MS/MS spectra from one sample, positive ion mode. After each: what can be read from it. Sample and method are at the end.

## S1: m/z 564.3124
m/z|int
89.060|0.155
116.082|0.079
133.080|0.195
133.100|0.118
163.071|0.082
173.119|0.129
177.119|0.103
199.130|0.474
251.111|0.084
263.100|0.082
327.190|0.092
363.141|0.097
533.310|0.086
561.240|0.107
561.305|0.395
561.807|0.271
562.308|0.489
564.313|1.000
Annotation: Low-mass fragments fit 133.100 C10H13+, 89.060 C4H9O2+. RT = 4.1 min

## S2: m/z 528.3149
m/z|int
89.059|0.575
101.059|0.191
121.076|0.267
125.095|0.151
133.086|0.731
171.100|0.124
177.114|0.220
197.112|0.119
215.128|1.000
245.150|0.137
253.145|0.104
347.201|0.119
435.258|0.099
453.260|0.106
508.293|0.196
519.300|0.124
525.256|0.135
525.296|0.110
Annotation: Low-mass fragments fit 133.086 C6H13O3+, 121.076 C7H9N2+, 89.059 C4H9O2+. RT = 3.9 min

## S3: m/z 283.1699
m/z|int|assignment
79.053|0.054|C6H7+
105.068|0.054|
107.049|1.000|C7H7O+
111.077|0.061|
115.076|0.042|C6H11O2+
121.066|0.061|C8H9O+
131.104|0.044|
133.066|0.186|C9H9O+
145.017|0.049|
147.078|0.091|
189.128|0.310|C13H17O+
192.864|0.042|
225.154|0.044|
227.079|0.053|
248.168|0.047|
264.164|0.058|
265.184|0.054|
283.167|0.345|C19H23O2+ precursor
Annotation: Composition C19H23O2+; not identified further. A better scan would help confirm this. RT = 4.2 min

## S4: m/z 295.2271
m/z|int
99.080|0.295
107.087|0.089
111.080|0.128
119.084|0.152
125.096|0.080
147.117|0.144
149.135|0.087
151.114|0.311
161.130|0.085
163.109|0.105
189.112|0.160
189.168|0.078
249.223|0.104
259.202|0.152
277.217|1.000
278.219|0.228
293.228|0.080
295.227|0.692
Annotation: Composition C18H31O3+; not identified further. RT = 4.0 min

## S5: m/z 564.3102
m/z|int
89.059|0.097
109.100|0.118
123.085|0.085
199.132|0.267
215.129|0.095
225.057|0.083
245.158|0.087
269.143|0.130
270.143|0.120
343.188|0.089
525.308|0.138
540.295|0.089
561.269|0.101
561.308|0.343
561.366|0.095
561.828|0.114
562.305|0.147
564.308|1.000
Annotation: Low-mass fragments fit 109.100 C8H13+, 89.059 C4H9O2+. RT = 4.1 min

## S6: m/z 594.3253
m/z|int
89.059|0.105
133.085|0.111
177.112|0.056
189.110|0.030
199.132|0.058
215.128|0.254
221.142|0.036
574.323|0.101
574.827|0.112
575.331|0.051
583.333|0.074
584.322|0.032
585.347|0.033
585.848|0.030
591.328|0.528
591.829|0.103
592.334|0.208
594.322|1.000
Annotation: Ion formula probably C30H45N5NaO6+. This spectrum alone may not be enough to confirm it. RT = 4.0 min

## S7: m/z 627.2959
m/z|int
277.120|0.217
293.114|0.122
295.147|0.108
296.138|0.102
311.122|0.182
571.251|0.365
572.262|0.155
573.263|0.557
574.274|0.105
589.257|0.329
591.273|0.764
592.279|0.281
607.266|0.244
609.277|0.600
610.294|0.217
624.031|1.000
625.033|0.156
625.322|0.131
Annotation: Neutral losses: 2 H2O to 591.273, 3 H2O to 573.263. RT = 4.1 min

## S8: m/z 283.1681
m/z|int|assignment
89.057|0.040|
95.084|0.082|
107.049|1.000|C7H7O+
126.096|0.028|
137.094|0.035|
145.101|0.048|C11H13+
147.078|0.098|
147.115|0.034|
151.113|0.037|
189.130|0.086|
200.148|0.028|
207.103|0.044|
212.107|0.028|
233.071|0.040|
247.168|0.028|
256.061|0.035|
265.084|0.041|
283.168|0.276|C19H23O2+ precursor
Annotation: Composition C19H23O2+; not identified further. A better scan would help confirm this. RT = 4.2 min

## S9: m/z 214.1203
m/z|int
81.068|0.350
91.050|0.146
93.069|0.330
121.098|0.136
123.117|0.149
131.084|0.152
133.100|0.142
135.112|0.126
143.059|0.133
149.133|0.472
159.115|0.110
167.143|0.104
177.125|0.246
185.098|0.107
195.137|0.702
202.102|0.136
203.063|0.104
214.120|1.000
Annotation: Composition C12H17NNaO+; not identified further. Another ion of the same compound would help confirm this. RT = 4.0 min

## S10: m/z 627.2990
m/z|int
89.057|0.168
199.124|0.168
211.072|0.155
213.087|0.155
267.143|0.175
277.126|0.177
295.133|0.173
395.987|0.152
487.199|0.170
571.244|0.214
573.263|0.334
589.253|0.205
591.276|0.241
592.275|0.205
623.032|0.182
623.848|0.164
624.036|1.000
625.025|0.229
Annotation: Neutral losses: 2 H2O to 591.276. RT = 4.2 min

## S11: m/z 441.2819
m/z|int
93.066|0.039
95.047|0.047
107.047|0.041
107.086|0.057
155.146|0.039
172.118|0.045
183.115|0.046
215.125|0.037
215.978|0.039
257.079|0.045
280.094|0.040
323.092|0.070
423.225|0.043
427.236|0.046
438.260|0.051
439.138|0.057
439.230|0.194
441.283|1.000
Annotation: Low-mass fragments fit 107.086 C8H11+. RT = 4.1 min

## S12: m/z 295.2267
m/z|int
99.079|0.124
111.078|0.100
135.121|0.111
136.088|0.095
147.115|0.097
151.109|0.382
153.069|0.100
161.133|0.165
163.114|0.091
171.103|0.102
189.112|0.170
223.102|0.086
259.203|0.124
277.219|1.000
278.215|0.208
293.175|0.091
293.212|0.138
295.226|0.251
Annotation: Composition C18H31O3+; not identified further. RT = 4.0 min

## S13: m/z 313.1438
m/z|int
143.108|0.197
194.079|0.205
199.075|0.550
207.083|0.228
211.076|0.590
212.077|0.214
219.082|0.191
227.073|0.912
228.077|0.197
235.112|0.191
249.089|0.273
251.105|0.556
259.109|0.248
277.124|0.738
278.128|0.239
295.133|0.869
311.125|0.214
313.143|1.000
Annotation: C19H21O4+; most likely C19H20O4 as [M+H]+. No structure assigned. RT = 3.9 min

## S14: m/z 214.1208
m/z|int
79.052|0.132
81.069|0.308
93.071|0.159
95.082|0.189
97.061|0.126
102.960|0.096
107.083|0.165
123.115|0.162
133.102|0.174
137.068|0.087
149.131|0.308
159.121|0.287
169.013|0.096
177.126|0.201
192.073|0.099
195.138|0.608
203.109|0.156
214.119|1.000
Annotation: Ion formula probably C12H17NNaO+. Another ion of the same compound would help confirm this. RT = 4.0 min

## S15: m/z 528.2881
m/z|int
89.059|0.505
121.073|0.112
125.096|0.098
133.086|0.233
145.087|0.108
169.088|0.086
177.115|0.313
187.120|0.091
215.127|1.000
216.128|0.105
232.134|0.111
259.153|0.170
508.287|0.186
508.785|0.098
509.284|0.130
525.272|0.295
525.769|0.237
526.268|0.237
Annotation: Low-mass fragments fit 133.086 C6H13O3+, 125.096 C8H13O+, 89.059 C4H9O2+. RT = 3.9 min

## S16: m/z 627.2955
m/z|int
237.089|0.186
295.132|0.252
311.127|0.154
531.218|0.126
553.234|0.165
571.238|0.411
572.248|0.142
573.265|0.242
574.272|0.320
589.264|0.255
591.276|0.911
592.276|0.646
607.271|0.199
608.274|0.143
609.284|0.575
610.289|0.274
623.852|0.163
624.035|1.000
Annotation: Neutral losses: H2O to 609.284, 3 H2O to 573.265. RT = 4.1 min

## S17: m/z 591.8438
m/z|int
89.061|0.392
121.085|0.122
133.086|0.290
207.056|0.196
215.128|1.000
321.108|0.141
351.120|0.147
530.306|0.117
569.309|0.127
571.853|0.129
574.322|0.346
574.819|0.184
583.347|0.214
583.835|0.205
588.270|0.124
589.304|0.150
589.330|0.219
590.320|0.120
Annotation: Low-mass fragments fit 133.086 C6H13O3+, 121.085 C5H13O3+. RT = 3.9 min

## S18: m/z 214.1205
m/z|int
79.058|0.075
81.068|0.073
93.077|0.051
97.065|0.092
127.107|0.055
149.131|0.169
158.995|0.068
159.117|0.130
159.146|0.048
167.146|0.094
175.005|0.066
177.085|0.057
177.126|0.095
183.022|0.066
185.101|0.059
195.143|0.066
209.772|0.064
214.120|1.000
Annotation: Composition C12H17NNaO+; not identified further. Another ion of the same compound would help confirm this. RT = 4.0 min

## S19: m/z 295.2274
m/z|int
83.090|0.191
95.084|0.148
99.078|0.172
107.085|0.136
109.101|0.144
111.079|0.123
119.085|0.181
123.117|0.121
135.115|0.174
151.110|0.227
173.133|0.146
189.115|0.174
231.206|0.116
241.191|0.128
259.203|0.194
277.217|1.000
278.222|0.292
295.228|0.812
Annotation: Neutral losses: H2O to 277.217. Low-mass fragments fit 123.117 C9H15+, 119.085 C9H11+, 109.101 C8H13+, 107.085 C8H11+. RT = 4.0 min

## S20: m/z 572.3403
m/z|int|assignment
89.060|0.299|C4H9O2+
101.058|0.099|
121.075|0.137|
133.083|0.342|
177.112|0.166|C8H17O4+
197.119|0.135|C14H15N+•
209.118|0.108|
215.128|1.000|C11H19O4+
216.129|0.118|
259.149|0.217|
391.230|0.101|
409.738|0.077|
563.340|0.116|
563.839|0.147|
569.303|0.082|
569.798|0.091|
570.338|0.116|
570.811|0.087|
Annotation: [M+H]+ of C24H49N3O12; best candidate, uncertain: [N-]=[N+]=NCCOCCOCCOCCOCCOCCOCCOCCOCCOCCOCCOCCO. A better scan would help confirm this. RT = 4.0 min.
Structure candidates for C24H49N3O12 [M+H]+, most likely first: [N-]=[N+]=NCCOCCOCCOCCOCCOCCOCCOCCOCCOCCOCCOCCO (68%); something else (32%)

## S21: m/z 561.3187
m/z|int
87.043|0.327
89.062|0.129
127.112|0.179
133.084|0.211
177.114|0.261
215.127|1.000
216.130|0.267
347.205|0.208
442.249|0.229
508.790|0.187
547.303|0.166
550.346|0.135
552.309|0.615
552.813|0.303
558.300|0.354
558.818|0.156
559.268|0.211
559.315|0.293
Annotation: Low-mass fragments fit 127.112 C8H15O+, 87.043 C4H7O2+. RT = 3.9 min

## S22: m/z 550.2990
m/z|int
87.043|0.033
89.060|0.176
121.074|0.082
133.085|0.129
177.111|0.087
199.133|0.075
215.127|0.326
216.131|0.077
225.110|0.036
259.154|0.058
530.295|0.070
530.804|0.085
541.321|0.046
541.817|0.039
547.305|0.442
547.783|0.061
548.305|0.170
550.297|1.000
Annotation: Low-mass fragments fit 89.060 C4H9O2+. RT = 3.9 min

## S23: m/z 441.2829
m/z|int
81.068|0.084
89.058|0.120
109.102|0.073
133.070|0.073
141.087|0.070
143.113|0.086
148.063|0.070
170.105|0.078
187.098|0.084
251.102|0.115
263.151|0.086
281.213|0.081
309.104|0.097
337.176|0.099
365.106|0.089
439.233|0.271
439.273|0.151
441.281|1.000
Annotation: Not annotated. RT = 4.1 min

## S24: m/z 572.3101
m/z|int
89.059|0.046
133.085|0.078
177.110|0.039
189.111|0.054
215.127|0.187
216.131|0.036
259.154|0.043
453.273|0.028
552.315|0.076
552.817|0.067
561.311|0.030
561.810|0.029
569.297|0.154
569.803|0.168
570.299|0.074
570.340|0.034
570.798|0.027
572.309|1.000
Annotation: Low-mass fragments fit 89.059 C4H9O2+. RT = 3.9 min

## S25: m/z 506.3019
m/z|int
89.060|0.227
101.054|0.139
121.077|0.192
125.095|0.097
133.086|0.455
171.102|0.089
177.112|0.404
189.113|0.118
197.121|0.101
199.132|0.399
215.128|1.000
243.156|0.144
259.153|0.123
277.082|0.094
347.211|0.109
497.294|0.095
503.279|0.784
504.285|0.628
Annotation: Low-mass fragments fit 171.102 C9H15O3+, 133.086 C6H13O3+, 89.060 C4H9O2+. RT = 3.9 min
